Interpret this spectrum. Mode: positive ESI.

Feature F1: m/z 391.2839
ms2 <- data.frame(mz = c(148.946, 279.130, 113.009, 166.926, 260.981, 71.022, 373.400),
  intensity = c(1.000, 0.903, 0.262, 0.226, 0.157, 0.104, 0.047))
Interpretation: Best ion formula, uncertain: C24H39O4+. A better scan would help confirm this. Some main peaks are unassigned, so the spectrum may be mixed. It comes off at 4902 s.

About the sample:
Species: Homo sapiens
Mass spectrometer: LTQ Orbitrap Velos
Run details: material: primary lung fibroblasts; treatment: mock infection (no virus); time: 24 h; method: lipidomics LC-MS/MS, positive mode, HSS T3, LTQ Orbitrap Velos
Title: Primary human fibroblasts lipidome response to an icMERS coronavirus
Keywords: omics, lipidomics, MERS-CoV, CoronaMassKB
